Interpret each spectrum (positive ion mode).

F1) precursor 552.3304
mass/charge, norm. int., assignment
552.3243, 3, 
550.3179, 4, 
535.3224, 4, 
534.3146, 12, 
532.3065, 5, 
532.2639, 2, 
516.3052, 8, 
514.2888, 4, 
463.2666, 4, 
462.2576, 5, 
388.1829, 2, 
326.1422, 3, 
279.0368, 2, 
258.1130, 2, 
185.0763, 7, 
184.0736, 100, 
177.0570, 2, 
137.0590, 3, 
124.9989, 2, 
105.1108, 2, 
104.1070, 25, C5H14NO+
86.0970, 3, 
What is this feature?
C26H51NO9P+; most likely C26H50NO9P as [M+H]+. No structure assigned. Class: Glycerophospholipids. A better scan would help confirm this. Confidence 0.91. Observed at 4.4 min.

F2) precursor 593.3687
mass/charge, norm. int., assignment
432.3195, 9, 
431.3159, 30, C27H43O4+
414.3088, 12, 
413.3053, 42, C27H41O3+
395.2942, 5, C27H39O2+
356.2667, 4, 
355.2638, 13, C24H35O2+
273.2128, 2, 
272.2091, 20, 
271.2060, 100, C19H27O+
254.1988, 6, 
253.1952, 34, C19H25+
175.1120, 2, 
159.1170, 3, 
157.1015, 5, C12H13+
147.1167, 4, C11H15+
145.0493, 2, 
133.1015, 2, 
127.0389, 2, 
121.1013, 3, 
113.0596, 3, 
85.0282, 3, 
What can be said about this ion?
Tentatively CC1C2C(CC3C4CC=C5CC(O)CCC5(C)C4CCC32C)OC12CCC(C)(COC1OC(CO)C(O)C(O)C1O)O2 or a related isomer (C33H52O9, [M+H]+). Class: Steroids and steroid derivatives. Confidence 0.50. Observed at 4.5 min.

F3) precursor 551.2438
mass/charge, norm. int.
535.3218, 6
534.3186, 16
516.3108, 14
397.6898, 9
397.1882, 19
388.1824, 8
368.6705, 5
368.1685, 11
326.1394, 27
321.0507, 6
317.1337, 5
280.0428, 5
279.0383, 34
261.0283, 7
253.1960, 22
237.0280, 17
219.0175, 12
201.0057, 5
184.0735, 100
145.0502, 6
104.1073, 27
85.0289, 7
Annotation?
Fragments with one fitting formula: 104.1073 C5H14NO+, 85.0289 C4H5O2+. Observed at 4.5 min.

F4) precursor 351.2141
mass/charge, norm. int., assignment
351.2144, 100, C18H32NaO5+ precursor
349.1723, 7, 
333.2011, 3, 
287.1175, 4, 
277.2192, 3, 
259.2051, 4, C18H27O+ (loss of H5NaO4)
165.1273, 3, C11H17O+
163.1135, 3, 
161.1326, 4, C12H17+
145.1033, 6, 
131.0862, 4, C10H11+
119.0854, 4, C9H11+
105.0696, 5, C8H9+
81.0709, 3, C6H9+
What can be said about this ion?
Best ion formula, uncertain: C18H32NaO5+. This ion alone may not settle the call. Confidence 0.72. Observed at 4.6 min.

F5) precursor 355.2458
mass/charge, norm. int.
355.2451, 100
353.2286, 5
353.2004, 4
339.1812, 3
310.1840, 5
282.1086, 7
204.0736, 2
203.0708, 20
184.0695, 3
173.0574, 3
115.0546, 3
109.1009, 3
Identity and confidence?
Composition C18H36NaO5+; not identified further. This ion alone may not settle the call. Observed at 4.7 min.

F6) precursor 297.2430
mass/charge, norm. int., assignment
277.2166, 63, 
179.1419, 23, 
165.1276, 62, C11H17O+
163.1125, 43, C11H15O+
161.1322, 32, C12H17+
151.1128, 100, 
147.1159, 68, C11H15+
133.1023, 28, 
125.0965, 41, C8H13O+
121.1009, 33, C9H13+
119.0850, 45, C9H11+
111.0784, 26, 
109.1013, 45, C8H13+
109.0648, 25, C7H9O+
107.0855, 45, C8H11+
105.0697, 45, C8H9+
95.0857, 42, C7H11+
93.0698, 72, C7H9+
91.0539, 43, C7H7+
83.0858, 30, C6H11+
81.0701, 55, C6H9+
79.0538, 29, C6H7+
Which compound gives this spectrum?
Composition C18H33O3+; not identified further. Confidence 1.00. Observed at 4.8 min.

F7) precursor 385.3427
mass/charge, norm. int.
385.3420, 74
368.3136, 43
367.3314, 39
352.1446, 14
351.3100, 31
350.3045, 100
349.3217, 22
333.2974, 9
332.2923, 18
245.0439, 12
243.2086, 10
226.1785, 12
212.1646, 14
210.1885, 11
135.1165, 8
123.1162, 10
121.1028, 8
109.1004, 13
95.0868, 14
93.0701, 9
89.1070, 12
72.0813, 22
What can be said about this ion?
Losses from the precursor: H2O to 367.3314, H2O + NH3 to 350.3045, 2 H2O to 349.3217. Fragments with one fitting formula: 135.1165 C10H15+, 93.0701 C7H9+, 89.1070 C4H13N2+, 72.0813 C4H10N+. Observed at 4.8 min.

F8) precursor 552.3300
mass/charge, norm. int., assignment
552.3304, 14, C26H51NO9P+ precursor
535.3228, 2, 
534.3198, 6, C26H49NO8P+ (loss of H2O)
516.3097, 2, 
452.2408, 3, 
412.2101, 2, 
258.1100, 3, 
186.0785, 1, 
185.0767, 6, 
184.0737, 100, 
124.9998, 5, C2H6O4P+
105.1106, 2, 
104.1070, 24, C5H14NO+
86.0965, 4, C5H12N+
Identity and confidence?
Tentatively the lipid LPC 18:2;O2 (C26H50NO9P, [M+H]+). Confidence 0.89. Observed at 4.9 min.

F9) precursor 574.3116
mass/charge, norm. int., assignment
574.3126, 18, C26H50NNaO9P+ precursor
572.3143, 3, 
571.3101, 9, 
518.2570, 3, 
517.2516, 24, 
516.2409, 28, 
515.2382, 100, C23H41NaO9P+ (loss of C3H9N)
515.1265, 2, 
513.2223, 2, 
453.2114, 2, 
394.2589, 3, 
393.2610, 5, C21H38NaO5+
392.2497, 5, 
391.2464, 22, C21H36NaO5+
375.1177, 3, 
202.1070, 7, C9H16NO4+
184.0738, 5, 
146.9817, 8, C2H5NaO4P+
140.0707, 2, 
105.1096, 2, 
104.1064, 23, C5H14NO+
86.0966, 4, C5H12N+
Best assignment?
Tentatively the lipid PC 18:1;O (C26H50NO9P, [M+Na]+). Confidence 0.83. Observed at 5.0 min.

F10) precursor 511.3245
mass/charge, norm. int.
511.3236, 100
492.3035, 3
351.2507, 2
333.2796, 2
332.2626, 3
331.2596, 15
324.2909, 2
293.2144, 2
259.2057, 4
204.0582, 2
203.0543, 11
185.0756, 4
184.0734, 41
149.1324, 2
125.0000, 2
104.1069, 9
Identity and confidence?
Losses from the precursor: C6H12O6 to 331.2596. Fragments with one fitting formula: 104.1069 C5H14NO+. Observed at 5.0 min.

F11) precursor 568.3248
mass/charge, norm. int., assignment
568.3234, 12, C26H51NO10P+ precursor
550.3157, 2, 
534.3163, 3, 
481.2399, 2, 
480.2359, 11, C21H39NO9P+ (loss of C5H12O)
462.2229, 2, 
438.2304, 7, 
412.2105, 3, 
340.1541, 2, 
326.1385, 3, 
312.1211, 10, C11H23NO7P+
299.1130, 10, C14H19O7+
282.1122, 2, 
258.1071, 3, 
256.0938, 7, C8H19NO6P+
238.0847, 2, 
222.0904, 4, 
185.0761, 4, 
184.0737, 100, 
105.1110, 3, 
104.1072, 23, C5H14NO+
86.0983, 3, 
Identity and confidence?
C26H51NO10P+; most likely C26H50NO10P as [M+H]+. No structure assigned. Class: Glycerophospholipids. Confidence 0.79. Observed at 5.1 min.
Possible structures for C26H50NO10P [M+H]+ (probability): 0.04 CCCCCC(C=CC=CCCCCCCCC(=O)OC(COO)COP(=O)([O-])OCC[N+](C)(C)C)OO (in silico); 0.04 CCCCCC=CC=CC(CCCCCCCC(=O)OC(COO)COP(=O)([O-])OCC[N+](C)(C)C)OO (in silico); 0.03 CCCCCC(C=CC=CCCCCCCCC(=O)OCC(COP(=O)([O-])OCC[N+](C)(C)C)OO)OO (in silico); 0.89 not listed

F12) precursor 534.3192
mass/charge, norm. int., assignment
517.3119, 4, 
516.3091, 12, C26H47NO7P+ (loss of H2O)
498.2969, 1, 
258.1104, 2, 
186.0792, 1, 
185.0773, 5, 
184.0736, 100, 
125.0002, 5, C2H6O4P+
104.1068, 14, C5H14NO+
86.0970, 4, 
What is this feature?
Tentatively the lipid LPC 18:3;O (C26H48NO8P, [M+H]+). Confidence 0.50. Observed at 5.1 min.

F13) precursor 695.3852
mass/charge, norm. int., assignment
387.2058, 14, 
367.1702, 7, C26H23O2+
354.2731, 16, 
353.2692, 65, C21H37O4+
335.2584, 13, C21H35O3+
279.2325, 4, C18H31O2+
262.2252, 23, 
261.2215, 100, C18H29O+
244.2140, 4, 
243.2111, 26, C18H27+
233.2271, 5, C17H29+
187.1486, 4, C14H19+
177.1641, 4, C13H21+
173.1331, 7, C13H17+
163.1481, 8, C12H19+
161.1325, 4, 
149.1329, 8, C11H17+
135.1171, 7, C10H15+
123.1163, 6, C9H15+
121.1011, 4, C9H13+
109.1013, 4, C8H13+
95.0855, 4, C7H11+
What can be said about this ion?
Best ion formula, uncertain: C33H59O15+. Confidence 0.55. Observed at 5.2 min.

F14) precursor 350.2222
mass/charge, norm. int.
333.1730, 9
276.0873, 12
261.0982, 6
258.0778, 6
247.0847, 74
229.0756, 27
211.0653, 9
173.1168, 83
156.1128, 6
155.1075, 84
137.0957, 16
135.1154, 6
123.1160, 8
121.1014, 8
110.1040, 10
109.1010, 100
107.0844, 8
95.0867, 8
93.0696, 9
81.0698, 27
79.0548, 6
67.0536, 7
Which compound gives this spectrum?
Fragments with one fitting formula: 121.1014 C9H13+, 109.1010 C8H13+, 93.0696 C7H9+, 81.0698 C6H9+, 79.0548 C6H7+. Observed at 5.2 min.

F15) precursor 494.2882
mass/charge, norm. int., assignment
354.2723, 12, 
353.2673, 29, 
336.2602, 21, 
335.2579, 100, C21H35O3+
321.2606, 21, 
320.2582, 77, C20H34NO2+
304.2633, 30, C20H34NO+
262.2253, 16, 
261.2199, 66, 
243.2094, 13, 
173.1332, 12, C13H17+
173.0205, 13, C3H10O6P+
161.1327, 10, C12H17+
155.0108, 10, C3H8O5P+
149.1332, 16, C11H17+
135.1161, 14, C10H15+
133.1017, 10, C10H13+
131.0840, 10, 
123.1169, 9, C9H15+
121.1015, 12, C9H13+
109.1000, 10, 
95.0854, 13, C7H11+
Identity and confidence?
Best ion formula, uncertain: C23H45NO8P+. This ion alone may not settle the call. Confidence 0.90. Observed at 5.2 min.

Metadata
Source given for the study: food metagenome
MS platform: maXis
Preparation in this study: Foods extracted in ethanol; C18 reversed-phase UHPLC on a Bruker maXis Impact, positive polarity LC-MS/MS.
Sample: method: C18 RP-UHPLC, positive mode, maXis Impact; dose: 1x dilution; material: food; extract: ethanol
Dataset: FOOD Project - Plate 1
